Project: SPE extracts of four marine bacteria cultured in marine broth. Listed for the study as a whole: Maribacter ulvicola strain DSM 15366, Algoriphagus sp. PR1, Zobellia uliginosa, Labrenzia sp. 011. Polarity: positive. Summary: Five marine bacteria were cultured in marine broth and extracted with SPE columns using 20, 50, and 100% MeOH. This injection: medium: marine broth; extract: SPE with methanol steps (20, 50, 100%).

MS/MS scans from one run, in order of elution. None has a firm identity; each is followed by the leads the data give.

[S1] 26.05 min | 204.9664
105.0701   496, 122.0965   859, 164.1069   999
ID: No confident match or formula.

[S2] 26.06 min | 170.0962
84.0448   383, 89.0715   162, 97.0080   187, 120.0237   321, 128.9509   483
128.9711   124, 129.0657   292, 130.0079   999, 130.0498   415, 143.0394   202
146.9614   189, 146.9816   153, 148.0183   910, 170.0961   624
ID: Tentative composition C12H12N+. This spectrum alone may not be enough to confirm it. Some main peaks are unassigned, so the spectrum may be mixed.

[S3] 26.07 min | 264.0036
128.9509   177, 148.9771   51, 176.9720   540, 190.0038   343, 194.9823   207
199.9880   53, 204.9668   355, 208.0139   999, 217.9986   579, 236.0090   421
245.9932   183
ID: Reads as inorganic or metal-containing ion.

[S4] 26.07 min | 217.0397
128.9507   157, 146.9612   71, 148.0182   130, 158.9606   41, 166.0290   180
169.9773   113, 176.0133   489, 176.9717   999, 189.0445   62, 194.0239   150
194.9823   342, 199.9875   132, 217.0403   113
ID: Reads as inorganic or metal-containing ion.

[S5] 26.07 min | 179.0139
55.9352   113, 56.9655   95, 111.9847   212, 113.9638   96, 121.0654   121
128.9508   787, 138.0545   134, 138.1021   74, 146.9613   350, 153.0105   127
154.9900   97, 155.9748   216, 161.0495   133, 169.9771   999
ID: Reads as iron adduct ion (FeC6H12ONa+).

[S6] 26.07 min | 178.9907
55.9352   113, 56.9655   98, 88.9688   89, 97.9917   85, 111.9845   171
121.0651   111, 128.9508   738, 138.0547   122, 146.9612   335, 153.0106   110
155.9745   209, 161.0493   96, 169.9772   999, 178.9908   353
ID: Reads as inorganic or metal-containing ion.

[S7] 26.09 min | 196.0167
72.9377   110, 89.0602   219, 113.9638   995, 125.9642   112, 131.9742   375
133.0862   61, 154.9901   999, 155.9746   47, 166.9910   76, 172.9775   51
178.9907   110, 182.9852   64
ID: Reads as inorganic or metal-containing ion.

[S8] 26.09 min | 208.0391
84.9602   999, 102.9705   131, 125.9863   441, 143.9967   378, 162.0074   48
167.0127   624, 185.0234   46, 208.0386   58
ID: Reads as calcium adduct ion (CaC7H10N3O2+).

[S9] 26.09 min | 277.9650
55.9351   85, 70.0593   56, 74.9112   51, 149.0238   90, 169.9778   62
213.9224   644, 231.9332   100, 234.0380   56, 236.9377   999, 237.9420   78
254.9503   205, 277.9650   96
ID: Tentative composition C9H6NNaO4PS+.

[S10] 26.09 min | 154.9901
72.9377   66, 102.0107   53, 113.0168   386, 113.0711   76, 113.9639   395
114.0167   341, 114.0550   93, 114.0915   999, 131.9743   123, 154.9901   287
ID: Unknown.

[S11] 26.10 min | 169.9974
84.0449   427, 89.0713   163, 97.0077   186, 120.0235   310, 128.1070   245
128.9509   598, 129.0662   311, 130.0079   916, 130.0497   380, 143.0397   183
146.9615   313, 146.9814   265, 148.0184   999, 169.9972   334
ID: No annotation.

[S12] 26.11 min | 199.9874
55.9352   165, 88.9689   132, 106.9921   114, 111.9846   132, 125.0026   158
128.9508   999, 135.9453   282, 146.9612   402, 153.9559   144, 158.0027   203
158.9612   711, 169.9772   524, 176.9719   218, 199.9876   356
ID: Reads as inorganic or metal-containing ion.

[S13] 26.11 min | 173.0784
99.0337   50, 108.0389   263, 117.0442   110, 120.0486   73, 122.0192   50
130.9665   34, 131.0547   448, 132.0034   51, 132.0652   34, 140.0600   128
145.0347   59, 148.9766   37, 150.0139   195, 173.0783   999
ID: Tentative composition C6H14NaO4+. This spectrum alone may not be enough to confirm it.

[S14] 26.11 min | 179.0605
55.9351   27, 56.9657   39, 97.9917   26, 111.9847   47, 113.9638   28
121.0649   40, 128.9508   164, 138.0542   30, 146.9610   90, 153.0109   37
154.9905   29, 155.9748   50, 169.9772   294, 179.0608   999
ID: Unknown.

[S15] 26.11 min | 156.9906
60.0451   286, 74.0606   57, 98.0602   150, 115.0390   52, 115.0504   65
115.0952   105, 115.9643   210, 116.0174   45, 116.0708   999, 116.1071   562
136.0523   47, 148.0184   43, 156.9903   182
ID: No annotation.

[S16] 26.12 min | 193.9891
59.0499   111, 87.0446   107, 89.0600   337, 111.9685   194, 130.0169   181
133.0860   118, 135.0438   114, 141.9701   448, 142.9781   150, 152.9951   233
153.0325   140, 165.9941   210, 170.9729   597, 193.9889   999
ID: Mass differences fit CO to 165.9941.

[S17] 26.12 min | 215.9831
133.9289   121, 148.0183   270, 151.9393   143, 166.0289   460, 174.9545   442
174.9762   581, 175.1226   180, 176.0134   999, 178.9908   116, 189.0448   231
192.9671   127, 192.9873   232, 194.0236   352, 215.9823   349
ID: Reads as calcium adduct ion (CaC6H5N2O3Na+).

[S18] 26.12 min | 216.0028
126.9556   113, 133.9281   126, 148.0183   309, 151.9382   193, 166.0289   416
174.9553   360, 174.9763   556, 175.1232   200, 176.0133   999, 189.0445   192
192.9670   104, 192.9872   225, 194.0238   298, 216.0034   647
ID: Reads as inorganic or metal-containing ion.

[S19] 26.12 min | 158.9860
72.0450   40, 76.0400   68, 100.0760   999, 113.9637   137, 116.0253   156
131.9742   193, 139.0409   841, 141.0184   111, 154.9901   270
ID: Mass differences fit HCN to 131.9742, CH3NO to 113.9637.

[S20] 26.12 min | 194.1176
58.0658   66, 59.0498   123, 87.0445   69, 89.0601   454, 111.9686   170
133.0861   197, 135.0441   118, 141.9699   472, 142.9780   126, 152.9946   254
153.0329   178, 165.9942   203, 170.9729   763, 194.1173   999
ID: Tentative composition C11H16NO2+.

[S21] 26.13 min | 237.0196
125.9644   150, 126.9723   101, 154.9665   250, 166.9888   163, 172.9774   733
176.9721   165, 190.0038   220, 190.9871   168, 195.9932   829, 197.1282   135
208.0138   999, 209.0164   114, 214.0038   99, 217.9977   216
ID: Reads as inorganic or metal-containing ion.

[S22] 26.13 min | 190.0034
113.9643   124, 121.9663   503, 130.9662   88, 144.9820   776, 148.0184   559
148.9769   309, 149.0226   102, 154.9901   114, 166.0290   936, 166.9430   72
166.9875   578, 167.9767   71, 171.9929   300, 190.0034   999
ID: Reads as inorganic or metal-containing ion.

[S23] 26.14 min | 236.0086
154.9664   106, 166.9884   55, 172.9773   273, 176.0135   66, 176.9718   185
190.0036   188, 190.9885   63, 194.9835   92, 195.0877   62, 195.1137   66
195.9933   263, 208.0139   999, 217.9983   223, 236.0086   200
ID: Mass differences fit H2O to 217.9983, CO to 208.0139, CH2O2 to 190.0036.

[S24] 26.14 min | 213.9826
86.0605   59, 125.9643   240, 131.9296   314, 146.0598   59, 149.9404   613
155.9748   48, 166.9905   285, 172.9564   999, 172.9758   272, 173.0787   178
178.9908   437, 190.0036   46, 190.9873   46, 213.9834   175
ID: Reads as inorganic or metal-containing ion.

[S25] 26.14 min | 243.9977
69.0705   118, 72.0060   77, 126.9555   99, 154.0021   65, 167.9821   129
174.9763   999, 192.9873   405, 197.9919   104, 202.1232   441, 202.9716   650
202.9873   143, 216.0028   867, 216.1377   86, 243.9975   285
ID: Mass differences fit CO to 216.0028, CH2O2 to 197.9919.

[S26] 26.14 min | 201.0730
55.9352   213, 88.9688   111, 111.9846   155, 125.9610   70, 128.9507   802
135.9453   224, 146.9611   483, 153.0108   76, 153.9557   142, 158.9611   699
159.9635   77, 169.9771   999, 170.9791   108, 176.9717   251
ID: Reads as inorganic or metal-containing ion.

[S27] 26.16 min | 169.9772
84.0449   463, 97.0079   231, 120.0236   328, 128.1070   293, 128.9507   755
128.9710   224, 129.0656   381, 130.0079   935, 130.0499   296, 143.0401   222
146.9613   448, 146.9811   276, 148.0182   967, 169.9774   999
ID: Unknown.

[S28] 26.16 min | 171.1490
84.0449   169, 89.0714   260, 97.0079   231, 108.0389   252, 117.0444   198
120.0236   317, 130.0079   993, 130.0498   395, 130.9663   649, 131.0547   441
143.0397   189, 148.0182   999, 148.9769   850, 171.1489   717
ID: Tentative composition C9H19N2O+. This spectrum alone may not be enough to confirm it. Some main peaks are unassigned, so the spectrum may be mixed.

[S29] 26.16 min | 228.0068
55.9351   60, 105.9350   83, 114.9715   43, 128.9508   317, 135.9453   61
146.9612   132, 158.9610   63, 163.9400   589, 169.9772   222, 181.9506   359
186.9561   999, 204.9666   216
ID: Reads as inorganic or metal-containing ion.
